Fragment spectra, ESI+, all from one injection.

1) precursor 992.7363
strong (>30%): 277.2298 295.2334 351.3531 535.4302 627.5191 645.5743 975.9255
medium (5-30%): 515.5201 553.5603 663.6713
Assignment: Best ion formula, uncertain: C57H102NO12+. Eluted at 35.2 min.

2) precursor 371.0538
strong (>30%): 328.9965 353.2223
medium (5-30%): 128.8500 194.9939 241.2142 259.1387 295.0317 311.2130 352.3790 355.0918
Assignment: Reads as metal adduct ion. This scan alone may not settle the call. Estimated probability 0.76. Eluted at 28.9 min.

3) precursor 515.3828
strong (>30%): 459.3201 [C27H43N2O4+ (C4H8 lost)]
medium (5-30%): 441.2866 [C27H39NO4+•] 497.4971 498.4273
weak (<5%): 395.4015 455.2788 457.3795 [C29H49N2O2+ (C2H2O2 lost)]
Assignment: Best ion formula, uncertain: C31H51N2O4+. Estimated probability 0.55. Eluted at 29.6 min.

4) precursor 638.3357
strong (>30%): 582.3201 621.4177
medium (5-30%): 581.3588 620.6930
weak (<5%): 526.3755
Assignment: Best ion formula, uncertain: C33H54NO7P2+. Another ion of the same compound would help confirm this. Much of the strong signal is not assigned to this ion. Eluted at 36.7 min.

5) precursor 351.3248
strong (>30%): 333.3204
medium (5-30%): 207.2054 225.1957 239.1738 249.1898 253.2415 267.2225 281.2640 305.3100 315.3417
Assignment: The ion is C23H43O2+. This scan alone may not settle the call. Much of the strong signal is not assigned to this ion. Eluted at 33.6 min.

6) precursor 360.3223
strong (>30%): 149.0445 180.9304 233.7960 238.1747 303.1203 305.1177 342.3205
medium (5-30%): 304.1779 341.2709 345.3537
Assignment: The ion is C22H43NNaO+. Another ion of the same compound would help confirm this. Eluted at 37.4 min.

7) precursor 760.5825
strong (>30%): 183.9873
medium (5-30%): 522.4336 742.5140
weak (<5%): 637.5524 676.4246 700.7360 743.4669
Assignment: Best ion formula, uncertain: C42H83NO8P+. Eluted at 38.7 min.

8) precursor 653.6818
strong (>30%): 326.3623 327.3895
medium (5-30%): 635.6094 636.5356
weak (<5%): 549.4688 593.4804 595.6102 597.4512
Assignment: Best ion formula, uncertain: C42H87N2O2+. The selected precursor is its M+2 isotope peak. Eluted at 40.5 min.

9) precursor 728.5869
strong (>30%): 133.0860
medium (5-30%): 97.1011 [C7H13+] 111.1170 [C8H15+] 117.0910 [C6H13O2+] 177.1124 184.0732
weak (<5%): 128.9537
Assignment: Tentatively CCCCCCCCCCCCCCCCCCOCCOCCOCCOCCOCCOCCOCCOCCOCCOCCO or a related isomer (C38H78O11, [M+NH4]+). Estimated probability 0.62. Eluted at 32.2 min.
Structure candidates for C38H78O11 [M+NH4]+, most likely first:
0.62 CCCCCCCCCCCCCCCCCCOCCOCCOCCOCCOCCOCCOCCOCCOCCOCCO
0.38 not listed

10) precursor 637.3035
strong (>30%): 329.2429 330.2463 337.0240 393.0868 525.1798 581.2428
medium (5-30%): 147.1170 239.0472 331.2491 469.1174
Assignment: Mass differences fit C4H8 to 581.2428. Small ions: 147.1170 C11H15+. Eluted at 31.3 min.

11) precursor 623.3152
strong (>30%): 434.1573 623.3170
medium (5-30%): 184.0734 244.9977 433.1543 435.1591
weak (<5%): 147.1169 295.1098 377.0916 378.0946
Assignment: Best ion formula, uncertain: C33H51O7P2+. The selected precursor is its M+2 isotope peak. Eluted at 37.9 min.

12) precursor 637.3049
strong (>30%): 525.1799 [C25H35O8P2+] 581.2432 [C29H43O8P2+ (C4H8 lost)]
medium (5-30%): 337.0239 [C11H15O8P2+] 393.0870 [C15H23O8P2+] 637.3066 [C33H51O8P2+ precursor]
weak (<5%): 469.1190 [C21H27O8P2+]
Assignment: Best ion formula, uncertain: C33H51O8P2+. This scan alone may not settle the call. Estimated probability 0.60. Eluted at 35.7 min.
Structure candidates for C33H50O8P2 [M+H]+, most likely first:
0.34 CC(C)(C)c1ccc(OP2(=O)OCC3(CO2)COP(=O)(Oc2ccc(C(C)(C)C)cc2C(C)(C)C)OC3)c(C(C)(C)C)c1
0.66 not listed

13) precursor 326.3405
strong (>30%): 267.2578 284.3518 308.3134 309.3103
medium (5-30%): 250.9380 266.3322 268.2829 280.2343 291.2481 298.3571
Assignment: Best ion formula, uncertain: C21H44NO+. This scan alone may not settle the call. Much of the strong signal is not assigned to this ion. Eluted at 35.1 min.

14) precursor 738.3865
strong (>30%): 548.2916 [C35H43KNO2+] 695.4089
medium (5-30%): 329.3141 472.1584 546.4641 653.2877 [C36H44KN3O6+•] 678.5960 679.9723 694.4798 720.5674
Assignment: Tentatively Antioxidant TH-1790, Cc1cc(C(C)(C)C)c(O)c(C)c1Cn1c(=O)n(Cc2c(C)cc(C(C)(C)C)c(O)c2C)c(=O)n(Cc2c(C)cc(C(C)(C)C)c(O)c2C)c1=O (C42H57N3O6, [M+K]+). Another ion of the same compound would help confirm this. Estimated probability 0.57. Eluted at 30.4 min.

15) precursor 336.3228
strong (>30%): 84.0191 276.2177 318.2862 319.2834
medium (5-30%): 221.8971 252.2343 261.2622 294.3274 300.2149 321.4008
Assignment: The ion is C20H43NNaO+. Another ion of the same compound would help confirm this. Much of the strong signal is not assigned to this ion. Eluted at 39.7 min.

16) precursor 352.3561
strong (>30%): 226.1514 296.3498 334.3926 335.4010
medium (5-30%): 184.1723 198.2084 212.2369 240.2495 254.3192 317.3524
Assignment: Best ion formula, uncertain: C23H46NO+. This scan alone may not settle the call. Eluted at 35.7 min.

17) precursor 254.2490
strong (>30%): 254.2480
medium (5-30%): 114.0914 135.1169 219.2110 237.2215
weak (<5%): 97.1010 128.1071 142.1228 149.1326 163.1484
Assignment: Small ions: 142.1228 C8H16NO+, 128.1071 C7H14NO+, 114.0914 C6H12NO+, 97.1010 C7H13+. Eluted at 29.2 min.

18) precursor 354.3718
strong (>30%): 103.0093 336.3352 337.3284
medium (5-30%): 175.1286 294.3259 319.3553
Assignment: Best ion formula, uncertain: C23H48NO+. Another ion of the same compound would help confirm this. Much of the strong signal is not assigned to this ion. Eluted at 28.5 min.

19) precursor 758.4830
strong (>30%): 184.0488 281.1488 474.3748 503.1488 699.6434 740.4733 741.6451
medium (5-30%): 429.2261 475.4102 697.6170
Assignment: Mass differences fit H2O to 740.4733. Eluted at 30.6 min.

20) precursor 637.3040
strong (>30%): 337.0240 [C11H15O8P2+] 393.0869 [C15H23O8P2+] 525.1801 [C25H35O8P2+] 581.2431 [C29H43O8P2+ (C4H8 lost)]
medium (5-30%): 147.1171 [C11H15+] 239.0470 [C11H12O4P+] 469.1168 [C21H27O8P2+] 637.3034 [C33H51O8P2+ precursor]
weak (<5%): 295.1102 449.1493 [C19H31O8P2+]
Assignment: Best ion formula, uncertain: C33H51O8P2+. Estimated probability 0.58. Eluted at 28.3 min.
Structure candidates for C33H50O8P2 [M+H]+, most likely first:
0.28 CC(C)(C)c1ccc(OP2(=O)OCC3(CO2)COP(=O)(Oc2ccc(C(C)(C)C)cc2C(C)(C)C)OC3)c(C(C)(C)C)c1
0.72 not listed

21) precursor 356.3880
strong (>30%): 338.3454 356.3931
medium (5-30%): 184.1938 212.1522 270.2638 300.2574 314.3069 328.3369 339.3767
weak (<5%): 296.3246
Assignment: Best ion formula, uncertain: C23H50NO+. This scan alone may not settle the call. Much of the strong signal is not assigned to this ion. Eluted at 33.9 min.

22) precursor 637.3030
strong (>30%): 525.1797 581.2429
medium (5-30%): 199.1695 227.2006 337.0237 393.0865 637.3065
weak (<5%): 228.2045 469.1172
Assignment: Ranked ion formulas (unconfirmed): C27H50NaO15+, score 0.62; C29H49O15+, score 0.29. Top candidate: [M+Na]+ of C27H50O15. Under C27H50NaO15+: peaks explained: 581.2429 C23H42NaO15+, 525.1797 C19H34NaO15+, 393.0865 C11H21O15+, 337.0237 C7H13O15+, 227.2006 C14H27O2+, 199.1695 C12H23O2+. Mass differences fit C4H8 to 581.2429. Eluted at 33.9 min.

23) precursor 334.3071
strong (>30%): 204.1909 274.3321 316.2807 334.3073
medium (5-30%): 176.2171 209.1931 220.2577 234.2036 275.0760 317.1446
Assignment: Best ion formula, uncertain: C20H41NNaO+. Another ion of the same compound would help confirm this. Much of the strong signal is not assigned to this ion. Eluted at 34.8 min.

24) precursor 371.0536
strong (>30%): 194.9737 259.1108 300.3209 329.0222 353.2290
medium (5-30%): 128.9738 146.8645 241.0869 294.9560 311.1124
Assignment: Reads as metal adduct ion. This scan alone may not settle the call. Estimated probability 0.76. Eluted at 39.6 min.

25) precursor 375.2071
strong (>30%): 319.1456 [C18H24O3P+ (C4H8 lost)] 375.2083 [C22H32O3P+ precursor]
medium (5-30%): 263.0833 [C14H16O3P+]
Assignment: Best ion formula, uncertain: C22H32O3P+. Class: Benzene and substituted derivatives. Estimated probability 0.64. Eluted at 40.4 min.
Structure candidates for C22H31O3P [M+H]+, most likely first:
0.07 bis(2-tert-butyl-4-methylphenyl) hydrogen phosphite, Cc1ccc(OP(O)Oc2ccc(C)cc2C(C)(C)C)c(C(C)(C)C)c1
0.05 bis(4-tert-butyl-2-methylphenyl) hydrogen phosphite, Cc1cc(C(C)(C)C)ccc1OP(O)Oc1ccc(C(C)(C)C)cc1C
0.88 not listed

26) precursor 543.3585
strong (>30%): 375.1723 [C21H28O4P+] 431.2343 [C25H36O4P+]
medium (5-30%): 225.0677 [C11H14O3P+] 319.1094 [C17H20O4P+] 487.2973 [C29H44O4P+ (C4H8 lost)]
Assignment: C33H52O4P+; most likely C33H51O4P as [M+H]+. No structure assigned. Estimated probability 0.90. Eluted at 38.0 min.
Structure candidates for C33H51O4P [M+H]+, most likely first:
0.14 CCC(C)OP1(=O)Oc2c(cc(C(C)(C)C)cc2C(C)(C)C)Cc2cc(C(C)(C)C)cc(C(C)(C)C)c2O1
0.86 not listed

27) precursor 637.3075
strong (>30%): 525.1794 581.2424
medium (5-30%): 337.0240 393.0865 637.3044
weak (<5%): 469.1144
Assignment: Ranked ion formulas (unconfirmed): C29H49O15+, score 0.28. Eluted at 29.3 min.

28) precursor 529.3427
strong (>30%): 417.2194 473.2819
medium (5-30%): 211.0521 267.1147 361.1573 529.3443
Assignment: Ranked ion formulas (unconfirmed): C32H50O4P+, score 0.41. Mass differences fit C4H8 to 473.2819. Eluted at 31.9 min.

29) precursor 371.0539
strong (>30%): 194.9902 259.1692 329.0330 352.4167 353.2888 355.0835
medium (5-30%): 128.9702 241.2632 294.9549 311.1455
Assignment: Reads as metal adduct ion. This scan alone may not settle the call. Estimated probability 0.73. Eluted at 26.5 min.

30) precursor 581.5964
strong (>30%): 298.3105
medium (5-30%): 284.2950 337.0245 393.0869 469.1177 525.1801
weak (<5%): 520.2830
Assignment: Ranked ion formulas (unconfirmed): C37H77N2O2+, score 0.26. Eluted at 30.6 min.

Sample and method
Species: Homo sapiens
MS platform: LTQ Orbitrap Velos
Treatment: MERS-CoV delta4b mutant infection
Time: 12 hours
Material: Calu-3 2B4 cells
Method: lipidomics, positive mode
Project: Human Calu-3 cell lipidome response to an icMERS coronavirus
